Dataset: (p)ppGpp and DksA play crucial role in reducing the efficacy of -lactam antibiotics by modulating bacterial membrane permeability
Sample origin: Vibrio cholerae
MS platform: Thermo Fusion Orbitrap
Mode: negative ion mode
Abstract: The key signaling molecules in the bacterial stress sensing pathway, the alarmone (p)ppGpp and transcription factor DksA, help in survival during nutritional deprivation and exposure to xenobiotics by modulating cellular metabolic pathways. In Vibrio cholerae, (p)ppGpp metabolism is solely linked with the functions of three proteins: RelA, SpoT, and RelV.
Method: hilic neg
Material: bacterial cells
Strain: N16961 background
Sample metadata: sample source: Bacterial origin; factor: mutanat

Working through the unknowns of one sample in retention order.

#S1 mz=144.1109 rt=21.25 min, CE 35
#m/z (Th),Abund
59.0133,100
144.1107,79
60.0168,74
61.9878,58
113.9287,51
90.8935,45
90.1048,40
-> The ion is C8H15O2-. The selected precursor is its M+1 isotope peak.

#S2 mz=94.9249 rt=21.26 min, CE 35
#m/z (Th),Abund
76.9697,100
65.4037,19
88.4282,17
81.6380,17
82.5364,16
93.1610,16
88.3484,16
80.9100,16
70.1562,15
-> Reads as inorganic or metal-containing ion. A better scan would help confirm this.

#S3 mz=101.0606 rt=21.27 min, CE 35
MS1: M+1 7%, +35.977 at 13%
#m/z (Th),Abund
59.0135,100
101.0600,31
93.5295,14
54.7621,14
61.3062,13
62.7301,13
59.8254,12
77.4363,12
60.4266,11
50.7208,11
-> C5H9O2-; most likely C5H10O2 as [M-H]-. No structure assigned. A better scan would help confirm this.
Peaks: 59.0135 = C2H3O2-; 101.0600 = precursor

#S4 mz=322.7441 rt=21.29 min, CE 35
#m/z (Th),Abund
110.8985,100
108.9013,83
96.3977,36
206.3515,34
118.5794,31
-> Reads as inorganic or metal-containing ion. A better scan would help confirm this.

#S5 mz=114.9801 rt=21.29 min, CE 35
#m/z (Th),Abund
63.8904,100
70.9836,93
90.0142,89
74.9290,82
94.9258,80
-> Reads as inorganic or metal-containing ion. The spectrum may be mixed.

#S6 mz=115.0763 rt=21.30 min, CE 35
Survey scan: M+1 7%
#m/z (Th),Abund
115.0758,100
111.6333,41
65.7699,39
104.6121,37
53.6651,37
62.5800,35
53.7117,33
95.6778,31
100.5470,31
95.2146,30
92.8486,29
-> Ion formula probably C6H11O2-. A better scan would help confirm this. Some main peaks are unassigned, so the spectrum may be mixed.

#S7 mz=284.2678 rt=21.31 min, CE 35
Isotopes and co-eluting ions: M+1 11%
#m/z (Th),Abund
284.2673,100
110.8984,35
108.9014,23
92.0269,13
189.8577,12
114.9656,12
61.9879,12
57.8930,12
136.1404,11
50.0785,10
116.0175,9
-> Ion formula probably C18H35O2-. The selected precursor is its M+1 isotope peak.

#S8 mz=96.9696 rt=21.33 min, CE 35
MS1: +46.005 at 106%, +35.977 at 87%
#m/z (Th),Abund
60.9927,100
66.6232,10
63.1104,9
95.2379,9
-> Ion formula probably CH2ClO3-. A better scan would help confirm this.
Possible structures (probability): Carbonic acid, O=C(O)O as [M+Cl]-: 0.20; chloromethanetriol, OC(O)(O)Cl as [M-H]-: 0.04; something else: 0.76
Peaks: 60.9927 = CHO3-

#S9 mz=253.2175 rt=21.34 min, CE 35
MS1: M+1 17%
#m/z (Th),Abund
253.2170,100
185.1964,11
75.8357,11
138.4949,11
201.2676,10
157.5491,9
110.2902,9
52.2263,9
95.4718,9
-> Ion formula probably C16H29O2-. A better scan would help confirm this.

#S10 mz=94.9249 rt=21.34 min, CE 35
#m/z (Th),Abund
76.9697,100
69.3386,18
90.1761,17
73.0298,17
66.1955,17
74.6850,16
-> Reads as inorganic or metal-containing ion. A better scan would help confirm this.

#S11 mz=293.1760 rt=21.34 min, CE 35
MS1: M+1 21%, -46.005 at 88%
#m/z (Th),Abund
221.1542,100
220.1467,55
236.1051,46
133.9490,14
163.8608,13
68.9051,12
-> Tentative formulas, best first: C17H25O4- (69% of fragment height).

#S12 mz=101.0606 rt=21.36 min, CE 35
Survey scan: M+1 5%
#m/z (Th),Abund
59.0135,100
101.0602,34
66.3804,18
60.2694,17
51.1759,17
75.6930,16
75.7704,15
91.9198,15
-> C5H9O2-; most likely C5H10O2 as [M-H]-. No structure assigned. A better scan would help confirm this.
Peaks: 59.0135 = C2H3O2-; 101.0602 = precursor

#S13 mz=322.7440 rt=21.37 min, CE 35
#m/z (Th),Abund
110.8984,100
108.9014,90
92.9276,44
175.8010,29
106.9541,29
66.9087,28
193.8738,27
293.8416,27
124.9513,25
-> Reads as inorganic or metal-containing ion. A better scan would help confirm this.

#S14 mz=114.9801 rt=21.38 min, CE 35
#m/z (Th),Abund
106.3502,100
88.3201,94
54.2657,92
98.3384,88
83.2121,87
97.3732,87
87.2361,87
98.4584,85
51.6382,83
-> Ion formula probably CH4ClO4-. Another ion of the same compound would help confirm this. Some main peaks are unassigned, so the spectrum may be mixed. The spectrum may be mixed.

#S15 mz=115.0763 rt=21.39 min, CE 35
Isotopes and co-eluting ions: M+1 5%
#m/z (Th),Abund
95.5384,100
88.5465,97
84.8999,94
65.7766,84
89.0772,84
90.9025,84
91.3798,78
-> Ion formula probably C6H11O2-. Some main peaks are unassigned, so the spectrum may be mixed.

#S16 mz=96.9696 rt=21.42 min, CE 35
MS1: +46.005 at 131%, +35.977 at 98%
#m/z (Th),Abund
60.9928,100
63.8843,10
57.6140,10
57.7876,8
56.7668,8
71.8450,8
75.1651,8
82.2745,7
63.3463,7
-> Ion formula probably CH2ClO3-. A better scan would help confirm this.
Possible structures (probability): Carbonic acid, O=C(O)O as [M+Cl]-: 0.20; chloromethanetriol, OC(O)(O)Cl as [M-H]-: 0.05; something else: 0.75
Peaks: 60.9928 = CHO3-
